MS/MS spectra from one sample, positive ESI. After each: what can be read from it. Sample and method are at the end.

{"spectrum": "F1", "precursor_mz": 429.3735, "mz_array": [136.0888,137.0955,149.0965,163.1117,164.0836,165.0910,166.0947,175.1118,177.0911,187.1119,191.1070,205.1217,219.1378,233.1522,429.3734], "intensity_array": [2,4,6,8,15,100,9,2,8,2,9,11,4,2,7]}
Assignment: C29H49O2+; most likely C29H48O2 as [M+H]+. No structure assigned. Likely class: Prenol lipids. Retention time: 10.8 min.
Structure candidates for C29H48O2 [M+H]+, most likely first: C=C(C)CCCC(C)CCCC(C)CCCC1(C)CCc2c(C)c(O)c(C)c(C)c2O1: 30%; C=C(C)C(CCC(C)CCCC(C)C)CCC1(C)CCc2c(C)c(O)c(C)c(C)c2O1: 3%; other: 67%

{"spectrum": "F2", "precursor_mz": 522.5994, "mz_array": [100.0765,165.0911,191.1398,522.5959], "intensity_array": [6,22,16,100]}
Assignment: Best ion formula, uncertain: C36H76N+. A better scan would help confirm this. Retention time: 10.4 min.

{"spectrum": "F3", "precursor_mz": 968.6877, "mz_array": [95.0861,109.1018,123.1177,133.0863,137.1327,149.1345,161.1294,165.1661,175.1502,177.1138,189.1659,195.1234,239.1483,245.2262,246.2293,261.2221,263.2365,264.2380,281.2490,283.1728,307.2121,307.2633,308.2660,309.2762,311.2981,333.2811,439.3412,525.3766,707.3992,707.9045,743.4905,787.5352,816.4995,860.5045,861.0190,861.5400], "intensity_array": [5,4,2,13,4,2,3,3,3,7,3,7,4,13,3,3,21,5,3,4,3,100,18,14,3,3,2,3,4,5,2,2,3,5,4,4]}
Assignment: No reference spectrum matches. No formula scored well. Low-mass fragments fit 133.0863 C6H13O3+, 95.0861 C7H11+. Retention time: 11.0 min.

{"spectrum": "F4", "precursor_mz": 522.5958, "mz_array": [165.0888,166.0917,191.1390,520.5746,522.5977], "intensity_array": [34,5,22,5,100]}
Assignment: Best ion formula, uncertain: C36H76N+. A better scan would help confirm this. Retention time: 10.4 min.

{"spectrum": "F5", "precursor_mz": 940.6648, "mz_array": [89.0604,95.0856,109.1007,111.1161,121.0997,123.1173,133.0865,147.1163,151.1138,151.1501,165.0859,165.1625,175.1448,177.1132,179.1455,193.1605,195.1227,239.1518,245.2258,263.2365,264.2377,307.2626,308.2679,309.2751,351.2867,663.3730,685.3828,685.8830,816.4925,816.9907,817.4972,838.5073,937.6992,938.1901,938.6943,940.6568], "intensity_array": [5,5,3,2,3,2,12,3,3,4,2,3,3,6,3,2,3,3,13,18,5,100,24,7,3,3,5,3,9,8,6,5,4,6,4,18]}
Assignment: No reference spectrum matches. No formula scored well. Low-mass fragments fit 133.0865 C6H13O3+, 89.0604 C4H9O2+. Retention time: 11.0 min.

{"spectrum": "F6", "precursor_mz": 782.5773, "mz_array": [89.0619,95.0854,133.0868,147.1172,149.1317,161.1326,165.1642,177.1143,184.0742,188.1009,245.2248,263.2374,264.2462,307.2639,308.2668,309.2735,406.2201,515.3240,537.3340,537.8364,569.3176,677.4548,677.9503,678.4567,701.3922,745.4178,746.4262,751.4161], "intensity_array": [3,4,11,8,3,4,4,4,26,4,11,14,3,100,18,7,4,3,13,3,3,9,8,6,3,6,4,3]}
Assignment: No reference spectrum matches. No formula scored well. Low-mass fragments fit 147.1172 C11H15+, 133.0868 C6H13O3+. Retention time: 10.8 min.

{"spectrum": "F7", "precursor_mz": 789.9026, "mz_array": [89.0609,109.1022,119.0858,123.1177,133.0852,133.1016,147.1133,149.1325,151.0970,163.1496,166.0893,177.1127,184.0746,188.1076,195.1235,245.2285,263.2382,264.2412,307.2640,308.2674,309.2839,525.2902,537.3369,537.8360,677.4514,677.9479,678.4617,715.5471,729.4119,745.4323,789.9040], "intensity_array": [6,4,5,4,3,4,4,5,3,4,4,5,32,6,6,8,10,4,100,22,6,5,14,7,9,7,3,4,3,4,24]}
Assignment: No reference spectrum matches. No formula scored well. Low-mass fragments fit 149.1325 C11H17+, 119.0858 C9H11+. Retention time: 11.0 min.

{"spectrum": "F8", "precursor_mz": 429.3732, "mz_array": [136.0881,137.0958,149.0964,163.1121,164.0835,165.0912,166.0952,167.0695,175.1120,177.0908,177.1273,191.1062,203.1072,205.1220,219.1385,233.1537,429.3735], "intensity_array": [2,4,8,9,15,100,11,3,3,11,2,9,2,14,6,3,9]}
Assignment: C29H49O2+; most likely C29H48O2 as [M+H]+. No structure assigned. Retention time: 10.2 min.
Structure candidates for C29H48O2 [M+H]+, most likely first: C=C(C)CCCC(C)CCCC(C)CCCC1(C)CCc2c(C)c(O)c(C)c(C)c2O1: 30%; C=C(C)C(CCC(C)CCCC(C)C)CCC1(C)CCc2c(C)c(O)c(C)c(C)c2O1: 3%; other: 67%

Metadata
Source given for the study: food metagenome
Acquired on: maXis
Setting: liquid
Method: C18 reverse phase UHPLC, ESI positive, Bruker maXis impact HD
Material: Olive_oil
Extract: ethanol-water (9:1)
Food category: food_source_plant
Data set: GFOP - Food - Beverage - Data set 1
MassIVE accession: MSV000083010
